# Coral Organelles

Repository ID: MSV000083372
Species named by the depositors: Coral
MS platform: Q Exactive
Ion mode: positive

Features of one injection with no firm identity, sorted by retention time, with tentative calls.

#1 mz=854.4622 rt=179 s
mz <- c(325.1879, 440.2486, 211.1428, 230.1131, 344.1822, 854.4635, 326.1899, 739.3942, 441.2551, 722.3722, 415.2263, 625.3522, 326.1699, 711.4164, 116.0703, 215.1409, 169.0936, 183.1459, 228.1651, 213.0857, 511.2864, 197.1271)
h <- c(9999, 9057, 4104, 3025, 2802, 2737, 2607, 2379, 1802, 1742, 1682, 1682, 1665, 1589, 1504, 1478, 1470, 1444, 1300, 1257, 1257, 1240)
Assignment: Small ions: 116.0703 C5H10NO2+.

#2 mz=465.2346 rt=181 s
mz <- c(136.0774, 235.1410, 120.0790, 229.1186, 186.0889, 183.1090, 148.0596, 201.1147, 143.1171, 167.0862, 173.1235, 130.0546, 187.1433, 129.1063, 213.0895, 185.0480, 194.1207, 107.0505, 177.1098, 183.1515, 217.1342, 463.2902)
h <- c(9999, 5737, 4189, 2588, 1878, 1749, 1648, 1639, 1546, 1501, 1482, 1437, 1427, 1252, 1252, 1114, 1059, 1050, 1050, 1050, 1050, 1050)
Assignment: Best ion formula, uncertain: C22H33N4O7+.
Peaks: 235.1410: C8H19N4O4+ | 229.1186: C10H17N2O4+ | 217.1342: C13H17N2O+ | 213.0895: C12H11N3O+• | 201.1147: C13H15NO+• | 187.1433: C9H19N2O2+ | 185.0480: C11H7NO2+• | 183.1090: C4H15N4O4+ | 167.0862: C13H11+ | 143.1171: C7H15N2O+

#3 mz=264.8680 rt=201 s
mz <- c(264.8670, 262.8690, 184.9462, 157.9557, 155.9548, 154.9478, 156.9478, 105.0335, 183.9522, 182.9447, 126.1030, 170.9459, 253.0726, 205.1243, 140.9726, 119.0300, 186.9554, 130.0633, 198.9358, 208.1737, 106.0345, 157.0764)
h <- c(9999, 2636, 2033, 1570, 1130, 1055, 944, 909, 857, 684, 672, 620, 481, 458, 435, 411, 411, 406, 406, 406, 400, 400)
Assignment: Reads as inorganic or metal-containing ion. A better scan would help confirm this.

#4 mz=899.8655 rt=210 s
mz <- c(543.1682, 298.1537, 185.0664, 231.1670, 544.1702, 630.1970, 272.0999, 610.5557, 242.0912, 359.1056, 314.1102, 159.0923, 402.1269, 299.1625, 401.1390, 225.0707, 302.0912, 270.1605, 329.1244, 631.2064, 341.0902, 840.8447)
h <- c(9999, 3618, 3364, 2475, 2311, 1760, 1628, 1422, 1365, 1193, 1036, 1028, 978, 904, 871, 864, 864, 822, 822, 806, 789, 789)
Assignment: Small ions: 159.0923 C10H11N2+.

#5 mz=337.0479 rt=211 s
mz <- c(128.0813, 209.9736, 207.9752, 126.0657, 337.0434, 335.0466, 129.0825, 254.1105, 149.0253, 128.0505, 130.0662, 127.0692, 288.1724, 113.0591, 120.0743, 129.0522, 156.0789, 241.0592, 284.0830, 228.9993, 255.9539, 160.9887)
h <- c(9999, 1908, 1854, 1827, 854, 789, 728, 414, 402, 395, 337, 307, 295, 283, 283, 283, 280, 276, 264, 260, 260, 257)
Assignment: Small ions: 128.0813 C5H10N3O+, 126.0657 C5H8N3O+.

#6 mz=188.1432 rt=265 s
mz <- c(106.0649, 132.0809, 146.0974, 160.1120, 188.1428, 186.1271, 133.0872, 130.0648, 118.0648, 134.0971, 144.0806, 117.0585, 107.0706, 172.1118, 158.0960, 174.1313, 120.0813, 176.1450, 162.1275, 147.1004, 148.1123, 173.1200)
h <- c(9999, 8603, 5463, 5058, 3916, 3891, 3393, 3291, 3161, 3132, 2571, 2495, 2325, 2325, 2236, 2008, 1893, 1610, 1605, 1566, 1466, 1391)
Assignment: Best ion formula, uncertain: C13H18N+.
Peaks: 188.1428: precursor | 173.1200: C12H15N+• | 172.1118: C12H14N+ loss of CH4 | 162.1275: C11H16N+ loss of C2H2 | 160.1120: C11H14N+ loss of C2H4 | 158.0960: C11H12N+ loss of C2H6 | 148.1123: C10H14N+ loss of C3H4 | 146.0974: C10H12N+ loss of C3H6 | 144.0806: C10H10N+ loss of C3H8 | 134.0971: C9H12N+ loss of C4H6 | 132.0809: C9H10N+ loss of C4H8 | 130.0648: C9H8N+ loss of C4H10 | 120.0813: C8H10N+ loss of C5H8 | 118.0648: C8H8N+ loss of C5H10 | 106.0649: C7H8N+ loss of C6H10

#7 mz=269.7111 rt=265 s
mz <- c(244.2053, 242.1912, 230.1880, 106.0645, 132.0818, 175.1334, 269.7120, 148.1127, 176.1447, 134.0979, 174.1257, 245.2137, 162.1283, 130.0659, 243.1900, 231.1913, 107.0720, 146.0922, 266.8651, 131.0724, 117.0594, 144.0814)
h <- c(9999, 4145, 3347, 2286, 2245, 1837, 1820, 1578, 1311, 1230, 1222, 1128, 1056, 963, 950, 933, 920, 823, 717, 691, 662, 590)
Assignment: Not annotated.

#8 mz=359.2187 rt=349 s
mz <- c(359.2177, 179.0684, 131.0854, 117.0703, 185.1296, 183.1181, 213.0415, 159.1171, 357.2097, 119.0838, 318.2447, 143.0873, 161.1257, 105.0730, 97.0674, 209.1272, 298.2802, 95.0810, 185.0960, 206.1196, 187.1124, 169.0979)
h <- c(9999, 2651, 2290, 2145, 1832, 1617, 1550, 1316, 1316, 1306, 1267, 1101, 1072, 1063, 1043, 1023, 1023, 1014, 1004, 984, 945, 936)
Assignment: Small ions: 159.1171 C12H15+, 131.0854 C10H11+, 117.0703 C9H9+.

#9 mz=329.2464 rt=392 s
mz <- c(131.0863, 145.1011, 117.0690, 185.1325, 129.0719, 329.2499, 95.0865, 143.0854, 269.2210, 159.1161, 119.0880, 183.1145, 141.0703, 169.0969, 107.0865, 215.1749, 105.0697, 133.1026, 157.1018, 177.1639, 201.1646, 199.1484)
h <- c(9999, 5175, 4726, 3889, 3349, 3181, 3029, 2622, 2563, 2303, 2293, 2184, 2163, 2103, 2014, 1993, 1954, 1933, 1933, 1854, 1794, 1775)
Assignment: Small ions: 157.1018 C12H13+, 145.1011 C11H13+, 143.0854 C11H11+, 141.0703 C11H9+, 105.0697 C8H9+.

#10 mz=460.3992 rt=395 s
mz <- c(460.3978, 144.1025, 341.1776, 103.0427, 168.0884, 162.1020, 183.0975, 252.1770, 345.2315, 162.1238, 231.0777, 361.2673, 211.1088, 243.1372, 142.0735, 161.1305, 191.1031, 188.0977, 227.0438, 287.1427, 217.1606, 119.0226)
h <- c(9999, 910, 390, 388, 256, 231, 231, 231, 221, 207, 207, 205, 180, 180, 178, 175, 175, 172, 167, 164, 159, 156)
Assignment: Small ions: 168.0884 C6H10N5O+, 162.1238 C6H16N3O2+, 144.1025 C7H14NO2+.

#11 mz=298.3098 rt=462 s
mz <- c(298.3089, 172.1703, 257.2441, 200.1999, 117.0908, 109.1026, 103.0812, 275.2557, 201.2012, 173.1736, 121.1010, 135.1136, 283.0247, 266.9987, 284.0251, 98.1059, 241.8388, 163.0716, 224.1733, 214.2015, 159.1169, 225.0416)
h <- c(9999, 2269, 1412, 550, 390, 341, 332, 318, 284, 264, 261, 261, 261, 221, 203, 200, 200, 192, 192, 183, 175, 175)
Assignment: Small ions: 172.1703 C10H22NO+.

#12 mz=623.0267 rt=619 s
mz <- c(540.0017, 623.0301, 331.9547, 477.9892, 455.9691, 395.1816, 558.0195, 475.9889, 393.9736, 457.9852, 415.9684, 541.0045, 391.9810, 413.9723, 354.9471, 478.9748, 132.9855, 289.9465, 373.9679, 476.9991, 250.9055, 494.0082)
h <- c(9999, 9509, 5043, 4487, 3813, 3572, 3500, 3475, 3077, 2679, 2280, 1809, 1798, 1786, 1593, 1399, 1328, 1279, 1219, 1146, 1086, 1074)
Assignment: Reads as inorganic or metal-containing ion.
